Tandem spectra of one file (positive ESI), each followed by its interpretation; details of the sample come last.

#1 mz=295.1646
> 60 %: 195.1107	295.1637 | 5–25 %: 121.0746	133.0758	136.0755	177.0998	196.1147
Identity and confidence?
Tentative composition C15H23N2O4+. Retention time: 2.3 min.
Fragment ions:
- 295.1637 precursor
- 195.1107 C10H15N2O2+
- 136.0755 C8H10NO+
- 133.0758 C8H9N2+
- 121.0746 C7H9N2+

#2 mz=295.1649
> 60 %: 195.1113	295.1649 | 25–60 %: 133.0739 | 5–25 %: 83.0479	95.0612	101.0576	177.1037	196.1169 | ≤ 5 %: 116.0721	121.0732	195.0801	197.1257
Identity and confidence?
Composition C15H23N2O4+; not identified further. This scan alone may not settle the call. Retention time: 2.4 min.
Fragment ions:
- 295.1649 precursor
- 195.1113 C10H15N2O2+
- 195.0801 C14H11O+
- 83.0479 C5H7O+

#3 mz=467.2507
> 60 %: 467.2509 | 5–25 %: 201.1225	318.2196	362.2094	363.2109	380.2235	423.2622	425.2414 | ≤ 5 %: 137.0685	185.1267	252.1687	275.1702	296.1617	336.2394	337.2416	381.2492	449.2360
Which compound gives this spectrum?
Tentative composition C22H35N4O7+. Retention time: 2.5 min.

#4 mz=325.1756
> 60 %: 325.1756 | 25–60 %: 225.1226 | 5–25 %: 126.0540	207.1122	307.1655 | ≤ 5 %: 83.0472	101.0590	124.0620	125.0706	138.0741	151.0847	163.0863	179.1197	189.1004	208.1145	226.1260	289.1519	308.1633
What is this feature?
Likely formula C16H24N2O5 ([M+H]+, ion C16H25N2O5+). This scan alone may not settle the call. Retention time: 2.7 min.
Fragment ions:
- 325.1756 precursor
- 307.1655 C16H23N2O4+
- 225.1226 C11H17N2O3+
- 207.1122 C11H15N2O2+
- 189.1004 C11H13N2O+
- 163.0863 C9H11N2O+
- 126.0540 C6H8NO2+
- 125.0706 C6H9N2O+
- 101.0590 C5H9O2+
Candidates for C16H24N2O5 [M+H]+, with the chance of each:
- Z-DAP(BOC)-OL, CC(C)(C)OC(=O)NCC(CO)NC(=O)OCc1ccccc1, p=0.09
- CC(C)(C)OC(=O)NC(CO)CNC(=O)OCc1ccccc1, p=0.06
- other, p=0.85

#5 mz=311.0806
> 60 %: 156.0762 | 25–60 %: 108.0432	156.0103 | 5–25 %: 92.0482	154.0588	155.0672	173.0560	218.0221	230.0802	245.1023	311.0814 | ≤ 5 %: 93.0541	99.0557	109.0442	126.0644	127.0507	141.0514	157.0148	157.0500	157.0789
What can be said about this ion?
[M+H]+ of C12H14N4O4S, probably Sulfadimethoxine, COc1cc(NS(=O)(=O)c2ccc(N)cc2)nc(OC)n1. Retention time: 3.9 min.
Fragment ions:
- 311.0814 precursor
- 245.1023 C12H13N4O2+
- 218.0221 C6H8N3O4S+ from *S(=O)(=O)Nc1cc(OC)nc(OC)n1
- 156.0762 C6H10N3O2+ from *Nc1cc(OC)nc(OC)n1
- 156.0103 C6H6NO2S+ from *S(=O)(=O)c1ccc(N)cc1
- 108.0432 C6H6NO+
- 92.0482 C6H6N+ from *c1ccc(N)cc1
Candidates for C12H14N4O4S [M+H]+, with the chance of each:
- Sulfadimethoxine, COc1cc(NS(=O)(=O)c2ccc(N)cc2)nc(OC)n1, p=0.79
- sulphamoprine, COc1cc(OC)nc(NS(=O)(=O)c2ccc(N)cc2)n1, p=0.09
- Sulfadoxine, COc1ncnc(NS(=O)(=O)c2ccc(N)cc2)c1OC, p=0.05
- other, p=0.07

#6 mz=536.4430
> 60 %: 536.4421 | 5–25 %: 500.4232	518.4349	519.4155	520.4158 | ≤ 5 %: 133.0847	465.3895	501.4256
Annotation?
Composition C31H58N3O4+; not identified further. This scan alone may not settle the call. Retention time: 4.1 min.

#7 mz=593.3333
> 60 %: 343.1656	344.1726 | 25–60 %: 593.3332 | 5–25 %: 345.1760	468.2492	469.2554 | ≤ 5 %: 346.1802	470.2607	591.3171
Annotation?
Likely formula C33H44N4O6 ([M+H]+, ion C33H45N4O6+). Retention time: 4.1 min.
Fragment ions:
- 593.3332 precursor
- 469.2554 C28H37O6+
- 344.1726 C22H22N3O+
Candidates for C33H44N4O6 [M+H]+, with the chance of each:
- CCC1=C(C)C(Cc2[nH]c(C=C3N=C(CC4NC(=O)C(C)C4CC)C(C)=C3CCC(=O)O)c(CCC(=O)O)c2C)NC1=O (in silico), p=0.16
- other, p=0.84

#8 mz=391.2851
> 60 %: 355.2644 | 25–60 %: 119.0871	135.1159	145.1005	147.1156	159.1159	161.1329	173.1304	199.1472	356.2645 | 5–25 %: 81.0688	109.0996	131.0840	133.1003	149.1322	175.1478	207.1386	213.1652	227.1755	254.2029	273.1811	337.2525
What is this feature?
Likely formula C24H38O4 ([M+H]+, ion C24H39O4+). Likely class: Steroids and steroid derivatives. Retention time: 4.8 min.
Fragment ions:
- 337.2525 C24H33O+
- 254.2029 C19H26+•
- 199.1472 C15H19+
- 175.1478 C13H19+
- 173.1304 C13H17+
- 159.1159 C12H15+
- 149.1322 C11H17+
- 147.1156 C11H15+
- 145.1005 C11H13+
- 135.1159 C10H15+
- 133.1003 C10H13+
- 131.0840 C10H11+
- 109.0996 C8H13+
- 81.0688 C6H9+
Candidates, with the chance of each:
- CC(CCC(=O)O)C1CCC2C3CC(=O)C4CC(O)CCC4(C)C3CCC12C as [M+H]+, p=0.16
- 3beta,7beta-Dihydroxychol-5-en-24-oic Acid, CC(CCC(=O)O)C1CCC2C3C(O)C=C4CC(O)CCC4(C)C3CCC12C as [M+H]+, p=0.06
- Muricholic acid, CC(CCC(=O)O)C1CCC2C3C(O)C(O)C4CC(O)CCC4(C)C3CCC12C as [M+H-H2O]+, p=0.04
- 12alpha-hydroxy-3-oxo-5beta-cholan-24-oate, CC(CCC(=O)O)C1CCC2C3CCC4CC(=O)CCC4(C)C3CC(O)C12C as [M+H]+, p=0.04
- other, p=0.70

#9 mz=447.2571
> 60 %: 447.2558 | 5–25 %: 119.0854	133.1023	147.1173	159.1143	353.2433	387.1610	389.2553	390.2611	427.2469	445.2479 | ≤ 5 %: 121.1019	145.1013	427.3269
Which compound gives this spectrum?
Neutral losses: HF to 427.2469. Small ions: 145.1013 C11H13+, 119.0854 C9H11+. Retention time: 5.1 min.

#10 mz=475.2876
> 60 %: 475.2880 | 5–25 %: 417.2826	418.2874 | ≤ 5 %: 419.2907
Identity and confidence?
[M+Na]+ of C22H44O9; best candidate, uncertain: CCCCCCCCOCCOCCOCCOCCOCCOCCOCC(=O)O. This scan alone may not settle the call. Retention time: 5.9 min.
Candidates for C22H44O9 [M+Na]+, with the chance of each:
- CCCCCCCCOCCOCCOCCOCCOCCOCCOCC(=O)O, p=0.57
- other, p=0.43

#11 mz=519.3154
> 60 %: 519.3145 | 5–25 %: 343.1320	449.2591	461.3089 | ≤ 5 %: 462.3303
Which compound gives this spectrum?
Tentative composition C24H48NaO10+. This scan alone may not settle the call. Retention time: 5.9 min.

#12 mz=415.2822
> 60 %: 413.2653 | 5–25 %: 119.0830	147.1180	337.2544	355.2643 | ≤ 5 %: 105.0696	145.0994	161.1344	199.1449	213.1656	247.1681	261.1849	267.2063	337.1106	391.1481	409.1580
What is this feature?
Composition C24H40NaO4+; not identified further. Retention time: 6.1 min.

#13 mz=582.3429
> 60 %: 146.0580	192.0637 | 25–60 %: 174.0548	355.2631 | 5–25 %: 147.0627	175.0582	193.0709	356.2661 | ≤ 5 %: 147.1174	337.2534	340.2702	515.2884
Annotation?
Likely formula C34H47NO7 ([M+H]+, ion C34H48NO7+). This scan alone may not settle the call. Retention time: 6.2 min.
Fragment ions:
- 355.2631 C24H35O2+
- 193.0709 C7H13O6+
- 192.0637 C10H10NO3+
- 174.0548 C10H8NO2+
Candidates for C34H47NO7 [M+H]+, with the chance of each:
- CC(CCC(=O)O)C1CCC2C3C(O)CC4CC(OC(=O)CC5C(=O)Nc6ccccc65)CCC4(C)C3CC(O)C12C (in silico), p=0.13
- other, p=0.87

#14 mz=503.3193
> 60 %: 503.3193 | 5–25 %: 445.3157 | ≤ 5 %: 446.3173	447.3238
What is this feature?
Tentative composition C24H48NaO9+. Retention time: 6.7 min.
Fragment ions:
- 503.3193 precursor
- 445.3157 C24H45O7+
Candidates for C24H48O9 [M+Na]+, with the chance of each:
- CCCCCCCCCCOCCOCCOCCOCCOCCOCCOCC(=O)O, p=0.43
- other, p=0.57

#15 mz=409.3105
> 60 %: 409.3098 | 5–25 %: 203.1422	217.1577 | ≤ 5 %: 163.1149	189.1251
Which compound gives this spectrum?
Tentative composition C28H41O2+. Retention time: 7.8 min.
Fragment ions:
- 409.3098 precursor
- 217.1577 C15H21O+
- 203.1422 C14H19O+
- 189.1251 C13H17O+
Candidates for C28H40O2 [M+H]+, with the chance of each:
- CC1CC(=O)CC2(C)C1CCC1(C)C2CC=C2C3=C(CCC(C)(C)C3=O)CCC21C, p=0.40
- ganodesterone, CC(C)C(C)C=CC(C)C1CCC2C3=CC(=O)C4=CC(=O)CCC4(C)C3CCC21C, p=0.07
- CC=C(CC)C(c1cc(C(C)(C)C)c(O)cc1C)c1cc(C(C)(C)C)c(O)cc1C, p=0.05
- other, p=0.48

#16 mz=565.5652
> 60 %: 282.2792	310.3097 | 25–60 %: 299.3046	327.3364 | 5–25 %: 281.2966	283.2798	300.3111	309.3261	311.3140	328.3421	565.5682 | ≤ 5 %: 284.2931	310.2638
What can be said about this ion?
[M+H]+ of C36H72N2O2; probably N-[2-(hexadecanoylamino)ethyl]octadecanamide, CCCCCCCCCCCCCCCCCC(=O)NCCNC(=O)CCCCCCCCCCCCCCC or a near isomer. Retention time: 9.6 min.
Fragment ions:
- 565.5682 precursor
- 327.3364 C20H43N2O+
- 310.3097 C20H40NO+
- 309.3261 C20H41N2+
- 299.3046 C18H39N2O+
- 282.2792 C18H36NO+
Candidates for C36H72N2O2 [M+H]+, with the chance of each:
- N-[2-(hexadecanoylamino)ethyl]octadecanamide, CCCCCCCCCCCCCCCCCC(=O)NCCNC(=O)CCCCCCCCCCCCCCC, p=0.73
- other, p=0.27

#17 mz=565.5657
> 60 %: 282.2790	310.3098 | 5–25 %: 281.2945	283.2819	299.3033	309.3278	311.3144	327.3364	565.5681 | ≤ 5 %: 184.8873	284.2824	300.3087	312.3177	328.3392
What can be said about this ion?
[M+H]+ of C36H72N2O2; probably N-[2-(hexadecanoylamino)ethyl]octadecanamide, CCCCCCCCCCCCCCCCCC(=O)NCCNC(=O)CCCCCCCCCCCCCCC or a near isomer. Likely class: Fatty Acyls. Retention time: 9.6 min.
Fragment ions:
- 565.5681 precursor
- 327.3364 C20H43N2O+
- 310.3098 C20H40NO+
- 299.3033 C18H39N2O+
- 282.2790 C18H36NO+
- 281.2945 C18H37N2+
Candidates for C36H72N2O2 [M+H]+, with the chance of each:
- N-[2-(hexadecanoylamino)ethyl]octadecanamide, CCCCCCCCCCCCCCCCCC(=O)NCCNC(=O)CCCCCCCCCCCCCCC, p=0.73
- other, p=0.27

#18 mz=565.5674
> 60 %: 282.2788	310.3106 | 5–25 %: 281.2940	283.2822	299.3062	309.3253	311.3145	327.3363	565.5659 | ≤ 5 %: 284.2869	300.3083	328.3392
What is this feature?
[M+H]+ of C36H72N2O2; probably N-[2-(hexadecanoylamino)ethyl]octadecanamide, CCCCCCCCCCCCCCCCCC(=O)NCCNC(=O)CCCCCCCCCCCCCCC or a near isomer. Likely class: Fatty Acyls. Retention time: 9.7 min.
Fragment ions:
- 565.5659 precursor
- 327.3363 C20H43N2O+
- 310.3106 C20H40NO+
- 309.3253 C20H41N2+
- 282.2788 C18H36NO+
- 281.2940 C18H37N2+
Candidates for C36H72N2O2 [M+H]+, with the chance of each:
- N-[2-(hexadecanoylamino)ethyl]octadecanamide, CCCCCCCCCCCCCCCCCC(=O)NCCNC(=O)CCCCCCCCCCCCCCC, p=0.73
- other, p=0.27

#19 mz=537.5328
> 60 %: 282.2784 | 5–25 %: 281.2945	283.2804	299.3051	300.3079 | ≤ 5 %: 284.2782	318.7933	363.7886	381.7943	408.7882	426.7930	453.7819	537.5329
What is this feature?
[M+H]+ of C34H68N2O2; a weak lead is N-[2-(hexadecanoylamino)ethyl]hexadecanamide, CCCCCCCCCCCCCCCC(=O)NCCNC(=O)CCCCCCCCCCCCCCC or something close to it. Likely class: Fatty Acyls. Retention time: 11.4 min.
Fragment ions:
- 537.5329 precursor
- 299.3051 C18H39N2O+
- 282.2784 C18H36NO+
- 281.2945 C18H37N2+
Candidates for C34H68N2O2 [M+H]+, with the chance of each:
- N-[2-(hexadecanoylamino)ethyl]hexadecanamide, CCCCCCCCCCCCCCCC(=O)NCCNC(=O)CCCCCCCCCCCCCCC, p=0.66
- other, p=0.34

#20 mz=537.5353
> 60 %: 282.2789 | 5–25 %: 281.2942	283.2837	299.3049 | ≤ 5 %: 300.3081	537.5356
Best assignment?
[M+H]+ of C34H68N2O2; a weak lead is N-[2-(hexadecanoylamino)ethyl]hexadecanamide, CCCCCCCCCCCCCCCC(=O)NCCNC(=O)CCCCCCCCCCCCCCC or something close to it. Likely class: Fatty Acyls. Retention time: 11.4 min.
Fragment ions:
- 537.5356 precursor
- 299.3049 C18H39N2O+
- 282.2789 C18H36NO+
- 281.2942 C18H37N2+
Candidates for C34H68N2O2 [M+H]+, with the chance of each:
- N-[2-(hexadecanoylamino)ethyl]hexadecanamide, CCCCCCCCCCCCCCCC(=O)NCCNC(=O)CCCCCCCCCCCCCCC, p=0.68
- other, p=0.32

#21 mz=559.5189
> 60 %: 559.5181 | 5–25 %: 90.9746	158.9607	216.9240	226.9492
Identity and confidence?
Reads as inorganic or metal-containing ion. Retention time: 11.9 min.

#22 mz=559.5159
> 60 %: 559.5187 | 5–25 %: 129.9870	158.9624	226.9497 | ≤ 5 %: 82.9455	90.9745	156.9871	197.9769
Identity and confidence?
Reads as inorganic or metal-containing ion. This scan alone may not settle the call. Retention time: 11.9 min.

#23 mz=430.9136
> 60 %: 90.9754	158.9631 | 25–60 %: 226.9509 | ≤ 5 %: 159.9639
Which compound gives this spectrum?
Reads as inorganic or metal-containing ion. Retention time: 12.1 min.

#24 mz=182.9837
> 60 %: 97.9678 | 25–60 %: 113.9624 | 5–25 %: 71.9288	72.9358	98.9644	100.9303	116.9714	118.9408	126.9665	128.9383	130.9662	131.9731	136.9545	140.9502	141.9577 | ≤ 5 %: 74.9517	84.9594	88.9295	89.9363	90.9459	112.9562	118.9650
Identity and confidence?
Reads as inorganic or metal-containing ion. Retention time: 12.4 min.

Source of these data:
Organism: Mus musculus
Instrument: maXis
Sample metadata: time: post-injection day 9; treatment: control (no stimulation); method: C18 UHPLC maXis positive; extract: 50% methanol; genotype: ChAT-Cre; material: fecal pellet; latitude and longitude as deposited: 34.15 N, 118.14 W
Title: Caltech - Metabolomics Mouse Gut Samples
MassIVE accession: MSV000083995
